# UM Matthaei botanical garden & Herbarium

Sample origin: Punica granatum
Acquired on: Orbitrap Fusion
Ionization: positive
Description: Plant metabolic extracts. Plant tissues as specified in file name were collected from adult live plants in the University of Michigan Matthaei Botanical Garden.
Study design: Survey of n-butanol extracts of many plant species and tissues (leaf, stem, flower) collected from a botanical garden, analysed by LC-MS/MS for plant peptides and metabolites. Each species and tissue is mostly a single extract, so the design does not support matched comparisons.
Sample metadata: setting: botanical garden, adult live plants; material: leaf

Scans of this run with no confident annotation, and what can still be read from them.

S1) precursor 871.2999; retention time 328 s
strong (>30%): 871.2990 [C42H48N4NaO15+ precursor]
medium (5-30%): 769.8428 745.2632 [C39H41N2O13+ loss of C3H7N2NaO2] 661.2094 615.3593 535.1795 65.0404
weak (<5%): 163.0227 [C4H4N4NaO2+]
Call: Best ion formula, uncertain: C42H48N4NaO15+. Another ion of the same compound would help confirm this.

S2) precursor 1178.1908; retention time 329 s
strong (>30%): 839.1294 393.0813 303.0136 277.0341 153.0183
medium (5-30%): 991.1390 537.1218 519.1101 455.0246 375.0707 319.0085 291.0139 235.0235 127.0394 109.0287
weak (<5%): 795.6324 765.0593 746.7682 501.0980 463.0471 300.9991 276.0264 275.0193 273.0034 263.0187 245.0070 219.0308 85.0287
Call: Small ions: 109.0287 C6H5O2+. No confident formula. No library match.

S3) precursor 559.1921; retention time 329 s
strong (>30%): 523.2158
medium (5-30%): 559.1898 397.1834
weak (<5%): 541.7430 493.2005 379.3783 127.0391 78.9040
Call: Best ion formula, uncertain: C27H31N2O11+. This scan alone may not settle the call. Much of the strong signal is not assigned to this ion.

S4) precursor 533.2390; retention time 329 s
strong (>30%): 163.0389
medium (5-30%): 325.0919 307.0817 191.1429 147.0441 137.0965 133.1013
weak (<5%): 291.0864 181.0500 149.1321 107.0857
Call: Ranked ion formulas (unconfirmed): C28H37O10+ (score 0.80, explains 94%). If C28H37O10+: fragments: 325.0919 C15H17O8+, 307.0817 C15H15O7+, 191.1429 C13H19O+, 181.0500 C9H9O4+, 163.0389 C9H7O3+, 147.0441 C9H7O2+, 137.0965 C9H13O+, 133.1013 C10H13+. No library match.

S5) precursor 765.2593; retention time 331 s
strong (>30%): 161.0961 [C11H13O+] 127.0391
medium (5-30%): 351.1437 [C18H23O7+] 333.1317 323.1501 [C17H23O6+] 207.1015 [C12H15O3+] 189.0909 [C12H13O2+] 179.1066 [C11H15O2+] 163.1116 [C11H15O+] 133.1012 [C10H13+] 109.0287 [C6H5O2+] 105.0702 [C8H9+] 99.0445 [C5H7O2+]
weak (<5%): 513.1959 315.1234 305.1393 [C17H21O5+] 287.1278 [C17H19O4+] 269.1181 133.0655 97.0288 [C5H5O2+] 81.0344
Call: Best ion formula, uncertain: C36H45O18+.

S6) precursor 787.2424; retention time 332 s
strong (>30%): 787.2412 [C36H44NaO18+ precursor] 661.2098 [C30H38NaO15+ loss of C6H6O3] 535.1786 [C24H32NaO12+]
medium (5-30%): 517.1677 [C24H30NaO11+] 391.1360 [C18H24NaO8+]
weak (<5%): 149.0207 [C6H6NaO3+]
Call: Best ion formula, uncertain: C36H44NaO18+.

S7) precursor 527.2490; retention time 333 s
strong (>30%): 127.0392
medium (5-30%): 527.2477 [C26H39O11+ precursor] 221.1534 [C14H21O2+] 203.1434 [C14H19O+] 147.1165 [C11H15+] 123.0805 [C8H11O+]
weak (<5%): 454.4517 239.1665 222.8622 142.1894 73.0541
Call: Ion formula C26H39O11+; adduct and structure open. This scan alone may not settle the call.

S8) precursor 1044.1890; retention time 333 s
strong (>30%): 857.1396 [C38H33O23+ loss of C7H9NO5] 337.0192 [C14H9O10+] 303.0133 291.0135 [C13H7O8+] 277.0338 [C13H9O7+]
medium (5-30%): 856.9921 801.0717 746.9868 671.0599 [C22H23O24+] 636.3570 555.1331 481.0689 447.0570 [C20H15O12+] 393.0801 [C18H17O10+] 319.0078 309.0246 [C13H9O9+] 273.0038 263.0178 [C12H7O7+] 235.0238 [C11H7O6+] 219.0288 [C11H7O5+] 153.0183 [C7H5O4+] 129.0180 [C5H5O4+] 127.0388 109.0289 [C6H5O2+] 100.9678 97.0292 [C5H5O2+] 88.0090 81.0341 [C5H5O+]
Call: Best ion formula, uncertain: C45H42NO28+. Another ion of the same compound would help confirm this.

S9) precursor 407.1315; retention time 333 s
strong (>30%): 407.1311 [C18H24NaO9+ precursor]
medium (5-30%): 281.0993 [C12H18NaO6+ loss of C6H6O3] 149.0210 [C6H6NaO3+]
Call: Ion formula C18H24NaO9+; adduct and structure open.

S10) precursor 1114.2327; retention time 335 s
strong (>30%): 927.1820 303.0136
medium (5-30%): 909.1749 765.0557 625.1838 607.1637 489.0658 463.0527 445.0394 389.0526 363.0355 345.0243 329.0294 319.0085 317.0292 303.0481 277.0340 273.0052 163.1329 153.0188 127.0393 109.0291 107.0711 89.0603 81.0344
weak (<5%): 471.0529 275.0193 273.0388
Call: Small ions: 163.1329 C8H19O3+, 109.0291 C6H5O2+, 107.0711 C4H11O3+, 89.0603 C4H9O2+. No confident formula. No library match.

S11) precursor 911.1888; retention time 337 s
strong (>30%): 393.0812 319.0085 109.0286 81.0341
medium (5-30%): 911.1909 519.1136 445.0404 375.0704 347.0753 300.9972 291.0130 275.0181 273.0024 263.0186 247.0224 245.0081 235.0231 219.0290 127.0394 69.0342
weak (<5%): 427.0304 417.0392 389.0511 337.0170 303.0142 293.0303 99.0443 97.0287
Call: Small ions: 109.0286 C6H5O2+, 81.0341 C5H5O+, 69.0342 C4H5O+. No confident formula. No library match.

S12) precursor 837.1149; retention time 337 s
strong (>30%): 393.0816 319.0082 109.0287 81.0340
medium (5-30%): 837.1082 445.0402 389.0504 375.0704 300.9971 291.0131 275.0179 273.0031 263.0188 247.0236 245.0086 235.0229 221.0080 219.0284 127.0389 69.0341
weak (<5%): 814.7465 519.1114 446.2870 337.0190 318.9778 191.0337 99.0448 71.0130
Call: Small ions: 109.0287 C6H5O2+, 81.0340 C5H5O+, 69.0341 C4H5O+. No confident formula. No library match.

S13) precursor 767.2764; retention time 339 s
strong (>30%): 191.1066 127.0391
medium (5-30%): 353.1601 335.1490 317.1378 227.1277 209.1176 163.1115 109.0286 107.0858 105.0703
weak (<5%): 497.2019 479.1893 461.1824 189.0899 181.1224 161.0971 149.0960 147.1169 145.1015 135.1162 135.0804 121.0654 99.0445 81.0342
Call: Small ions: 109.0286 C6H5O2+, 107.0858 C8H11+, 105.0703 C8H9+. No confident formula. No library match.

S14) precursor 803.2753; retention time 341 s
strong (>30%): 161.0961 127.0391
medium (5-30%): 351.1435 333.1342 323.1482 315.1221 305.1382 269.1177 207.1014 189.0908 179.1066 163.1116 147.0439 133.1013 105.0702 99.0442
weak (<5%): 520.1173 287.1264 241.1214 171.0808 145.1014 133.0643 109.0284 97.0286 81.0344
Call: Small ions: 133.1013 C10H13+, 105.0702 C8H9+, 99.0442 C5H7O2+. No confident formula. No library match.

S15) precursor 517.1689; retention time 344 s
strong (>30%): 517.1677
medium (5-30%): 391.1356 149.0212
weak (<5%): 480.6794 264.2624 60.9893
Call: Ranked ion formulas (unconfirmed): C24H30NaO11+ (score 0.23, explains 57%). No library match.

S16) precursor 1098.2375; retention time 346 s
strong (>30%): 911.1871 [C42H39O23+ loss of C7H9NO5] 393.0815 [C18H17O10+] 319.0084
medium (5-30%): 837.1135 [C38H29O22+] 519.1131 [C24H23O13+] 445.0406 [C20H13O12+] 375.0705 [C18H15O9+] 300.9986 291.0133 [C13H7O8+] 275.0184 [C13H7O7+] 273.0031 263.0189 [C12H7O7+] 247.0237 [C12H7O6+] 235.0236 [C11H7O6+] 219.0289 [C11H7O5+] 127.0389 109.0286 [C6H5O2+] 81.0341 [C5H5O+]
weak (<5%): 893.1669 819.1057 763.0444 501.1046 337.0186 245.0079
Call: Best ion formula, uncertain: C49H48NO28+.

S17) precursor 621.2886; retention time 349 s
strong (>30%): 621.2853 [C30H46NaO12+ precursor] 495.2566 [C24H40NaO9+ loss of C6H6O3]
medium (5-30%): 153.0184 [C7H5O4+]
weak (<5%): 470.5144 465.0489 406.9459 392.9764 351.2130 [C18H32NaO5+] 263.0055 62.9675
Call: Best ion formula, uncertain: C30H46NaO12+.

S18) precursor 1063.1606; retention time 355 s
strong (>30%): 893.1375
medium (5-30%): 1063.1548 [C46H40NaO28+ precursor] 819.0682 746.8330 591.1312 465.0992 303.0146 277.0341 [C13H9O7+]
weak (<5%): 835.6162 443.7633 287.0023 251.7539 206.2017
Call: C46H40NaO28+; most likely C46H40O28 as [M+Na]+. No structure assigned. Class: Tannins. Another ion of the same compound would help confirm this.

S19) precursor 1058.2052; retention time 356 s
strong (>30%): 871.1554 [C39H35O23+ loss of C7H9NO5] 351.0344 [C15H11O10+] 305.0291 [C14H9O8+] 303.0134 277.0342 [C13H9O7+]
medium (5-30%): 569.1472 551.1370 447.0565 [C20H15O12+] 379.1014 [C18H19O9+] 333.0238 [C15H9O9+] 323.0398 [C14H11O9+] 291.0862 [C15H15O6+] 291.0130 [C13H7O8+] 273.0024 263.0182 [C12H7O7+] 249.0391 [C12H9O6+] 245.0077 235.0235 [C11H7O6+] 219.0287 [C11H7O5+] 153.0181 [C7H5O4+] 143.0339 [C6H7O4+] 127.0391 109.0288 [C6H5O2+] 85.0291 [C4H5O2+] 81.0340 [C5H5O+]
weak (<5%): 407.0995 [C19H19O10+] 181.0130 [C8H5O5+] 97.0289
Call: C46H44NO28+; most likely C46H40O28 as [M+NH4]+. No structure assigned. Class: Tannins.
